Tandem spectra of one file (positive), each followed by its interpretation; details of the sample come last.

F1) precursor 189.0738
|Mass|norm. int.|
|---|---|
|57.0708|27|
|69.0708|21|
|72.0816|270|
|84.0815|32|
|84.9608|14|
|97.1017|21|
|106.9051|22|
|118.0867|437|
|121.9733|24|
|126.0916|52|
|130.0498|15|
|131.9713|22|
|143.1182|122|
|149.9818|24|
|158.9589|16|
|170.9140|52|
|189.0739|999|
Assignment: The ion is C6H14NaO5+. This ion alone may not settle the call. RT = 1.1 min

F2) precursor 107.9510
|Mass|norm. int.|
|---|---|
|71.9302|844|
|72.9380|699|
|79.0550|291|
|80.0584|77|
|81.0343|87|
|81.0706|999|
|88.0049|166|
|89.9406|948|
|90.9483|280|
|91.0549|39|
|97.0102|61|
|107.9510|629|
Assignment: Probably not a sample metabolite as such: iron adduct ion, FeH4O3+. RT = 1.1 min

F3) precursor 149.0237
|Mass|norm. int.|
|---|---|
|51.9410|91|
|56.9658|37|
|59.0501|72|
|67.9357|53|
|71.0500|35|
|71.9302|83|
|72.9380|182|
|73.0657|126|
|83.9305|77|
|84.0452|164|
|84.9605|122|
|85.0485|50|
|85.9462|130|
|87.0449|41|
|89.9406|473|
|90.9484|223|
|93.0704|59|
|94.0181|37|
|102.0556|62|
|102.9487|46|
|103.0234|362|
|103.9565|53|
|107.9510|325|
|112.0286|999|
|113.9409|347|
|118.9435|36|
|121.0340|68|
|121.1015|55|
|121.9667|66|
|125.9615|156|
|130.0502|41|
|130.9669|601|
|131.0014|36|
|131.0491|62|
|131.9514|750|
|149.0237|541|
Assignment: The ion is C8H5O3+. Possibly formed in the source. Much of the strong signal is not assigned to this ion. RT = 1.1 min

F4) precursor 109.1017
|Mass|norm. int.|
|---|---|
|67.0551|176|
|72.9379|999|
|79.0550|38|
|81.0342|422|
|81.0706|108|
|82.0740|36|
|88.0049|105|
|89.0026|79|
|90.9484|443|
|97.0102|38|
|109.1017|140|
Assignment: Neutral losses: C2H4 to 81.0706, C3H6 to 67.0551. The ion is C8H13+. This ion alone may not settle the call. Much of the strong signal is not assigned to this ion. RT = 1.1 min

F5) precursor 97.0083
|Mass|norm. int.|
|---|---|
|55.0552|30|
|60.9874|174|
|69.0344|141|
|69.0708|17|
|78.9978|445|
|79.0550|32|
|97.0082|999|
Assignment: Neutral losses: H2O to 78.9978, 2 H2O to 60.9874. No confident formula. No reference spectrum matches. RT = 1.1 min

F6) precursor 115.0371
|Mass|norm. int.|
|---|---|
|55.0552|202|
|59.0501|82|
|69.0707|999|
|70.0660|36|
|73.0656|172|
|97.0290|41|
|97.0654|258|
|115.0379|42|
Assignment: Small ions: 59.0501 C3H7O+. No confident formula. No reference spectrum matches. RT = 1.1 min

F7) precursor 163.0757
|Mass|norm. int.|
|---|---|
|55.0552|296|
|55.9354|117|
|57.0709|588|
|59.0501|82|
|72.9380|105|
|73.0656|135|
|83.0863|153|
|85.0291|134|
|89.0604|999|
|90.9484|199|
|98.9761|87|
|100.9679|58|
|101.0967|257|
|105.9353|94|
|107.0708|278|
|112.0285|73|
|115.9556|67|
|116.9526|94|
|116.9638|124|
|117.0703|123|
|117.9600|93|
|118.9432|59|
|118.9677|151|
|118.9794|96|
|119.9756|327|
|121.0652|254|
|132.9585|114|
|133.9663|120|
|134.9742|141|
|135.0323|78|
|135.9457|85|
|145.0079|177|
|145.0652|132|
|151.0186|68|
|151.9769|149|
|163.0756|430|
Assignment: Neutral losses: H2O to 145.0652, C2H2O to 121.0652, CH2O2 to 117.0703, C6H6 to 85.0291. Likely formula C10H10O2 ([M+H]+, ion C10H11O2+). RT = 1.0 min

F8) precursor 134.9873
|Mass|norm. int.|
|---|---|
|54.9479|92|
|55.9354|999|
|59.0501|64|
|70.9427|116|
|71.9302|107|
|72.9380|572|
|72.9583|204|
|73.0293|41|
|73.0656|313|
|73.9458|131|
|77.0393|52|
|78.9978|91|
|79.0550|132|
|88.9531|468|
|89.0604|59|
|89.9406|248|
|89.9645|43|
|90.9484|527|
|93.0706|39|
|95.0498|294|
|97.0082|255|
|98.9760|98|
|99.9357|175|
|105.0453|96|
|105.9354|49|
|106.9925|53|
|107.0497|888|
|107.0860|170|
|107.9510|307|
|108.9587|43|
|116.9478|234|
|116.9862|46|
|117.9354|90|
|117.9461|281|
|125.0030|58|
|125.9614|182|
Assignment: Reads as inorganic or metal-containing ion. RT = 1.0 min

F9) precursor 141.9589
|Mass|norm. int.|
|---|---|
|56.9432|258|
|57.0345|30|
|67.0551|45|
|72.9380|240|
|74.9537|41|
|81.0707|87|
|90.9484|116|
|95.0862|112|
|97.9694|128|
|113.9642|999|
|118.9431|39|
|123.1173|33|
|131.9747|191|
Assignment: Probably not a sample metabolite as such: iron adduct ion, FeC3H4NO2+. RT = 1.1 min

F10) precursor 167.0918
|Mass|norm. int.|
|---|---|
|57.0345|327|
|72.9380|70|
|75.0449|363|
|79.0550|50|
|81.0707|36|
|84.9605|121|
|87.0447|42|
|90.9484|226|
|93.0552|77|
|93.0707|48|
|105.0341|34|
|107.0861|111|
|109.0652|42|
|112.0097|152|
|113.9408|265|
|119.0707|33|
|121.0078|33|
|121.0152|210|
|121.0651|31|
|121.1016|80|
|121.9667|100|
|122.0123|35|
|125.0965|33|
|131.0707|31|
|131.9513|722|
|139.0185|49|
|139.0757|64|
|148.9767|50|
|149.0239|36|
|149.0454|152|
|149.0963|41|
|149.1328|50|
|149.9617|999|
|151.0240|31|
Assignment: Likely formula C6H14O5 ([M+H]+, ion C6H15O5+). Much of the strong signal is not assigned to this ion. RT = 1.1 min

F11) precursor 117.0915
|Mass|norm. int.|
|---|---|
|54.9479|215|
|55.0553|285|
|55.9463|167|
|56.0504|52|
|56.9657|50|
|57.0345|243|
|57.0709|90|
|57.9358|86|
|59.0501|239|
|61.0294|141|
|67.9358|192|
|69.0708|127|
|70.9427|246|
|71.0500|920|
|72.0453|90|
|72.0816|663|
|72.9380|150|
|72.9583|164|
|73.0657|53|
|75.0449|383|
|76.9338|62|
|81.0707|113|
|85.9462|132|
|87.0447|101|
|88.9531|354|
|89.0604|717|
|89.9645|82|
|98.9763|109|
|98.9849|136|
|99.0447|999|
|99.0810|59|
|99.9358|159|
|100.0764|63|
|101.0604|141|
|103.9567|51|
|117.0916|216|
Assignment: Neutral losses: C2H4 to 89.0604, C3H6 to 75.0449, C2H6O to 71.0500, C4H8 to 61.0294. Likely formula C6H12O2 ([M+H]+, ion C6H13O2+). RT = 1.1 min

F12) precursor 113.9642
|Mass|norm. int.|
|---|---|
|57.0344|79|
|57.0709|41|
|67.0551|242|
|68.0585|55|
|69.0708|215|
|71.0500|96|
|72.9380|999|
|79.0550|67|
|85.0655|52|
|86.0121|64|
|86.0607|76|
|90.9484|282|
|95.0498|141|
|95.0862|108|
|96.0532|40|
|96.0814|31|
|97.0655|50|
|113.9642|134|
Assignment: Probably not a sample metabolite as such: iron adduct ion, FeC2H4NO+. RT = 1.1 min

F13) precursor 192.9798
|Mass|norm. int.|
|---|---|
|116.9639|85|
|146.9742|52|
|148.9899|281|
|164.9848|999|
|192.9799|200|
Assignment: Reads as inorganic or metal-containing ion. RT = 1.1 min

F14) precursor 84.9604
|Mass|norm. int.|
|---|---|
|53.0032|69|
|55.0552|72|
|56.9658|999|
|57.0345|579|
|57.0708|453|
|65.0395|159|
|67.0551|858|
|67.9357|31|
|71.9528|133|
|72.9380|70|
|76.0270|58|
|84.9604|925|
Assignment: Neutral losses: CO to 56.9658. No confident formula. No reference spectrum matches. RT = 1.1 min

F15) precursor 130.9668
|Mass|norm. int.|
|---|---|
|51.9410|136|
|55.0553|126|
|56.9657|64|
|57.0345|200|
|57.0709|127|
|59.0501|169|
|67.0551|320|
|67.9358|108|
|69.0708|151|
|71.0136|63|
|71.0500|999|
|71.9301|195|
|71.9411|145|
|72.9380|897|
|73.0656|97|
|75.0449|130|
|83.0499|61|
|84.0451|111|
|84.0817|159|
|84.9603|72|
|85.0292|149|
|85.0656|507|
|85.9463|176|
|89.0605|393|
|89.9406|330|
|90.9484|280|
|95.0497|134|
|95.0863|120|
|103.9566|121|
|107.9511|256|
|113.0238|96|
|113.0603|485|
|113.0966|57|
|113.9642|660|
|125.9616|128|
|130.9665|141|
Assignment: Neutral losses: HCN to 103.9566, CH3NO to 85.9463. No confident formula. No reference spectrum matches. RT = 1.1 min

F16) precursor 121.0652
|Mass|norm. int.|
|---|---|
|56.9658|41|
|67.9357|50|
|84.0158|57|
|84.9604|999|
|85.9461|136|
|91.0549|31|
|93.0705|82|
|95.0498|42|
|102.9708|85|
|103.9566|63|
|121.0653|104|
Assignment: Ion formula probably C8H9O+. The call may need more than this one scan. Much of the strong signal is not assigned to this ion. RT = 1.1 min

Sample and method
Species: Mus musculus
Instrument: Q-Exactive
Study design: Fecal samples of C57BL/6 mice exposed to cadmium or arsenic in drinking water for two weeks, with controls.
Strain: C57BL/6
Material: feces
Time: 2 weeks exposure
Medium: drinking water
Method: nanoLC Q-Exactive positive DDA
Study: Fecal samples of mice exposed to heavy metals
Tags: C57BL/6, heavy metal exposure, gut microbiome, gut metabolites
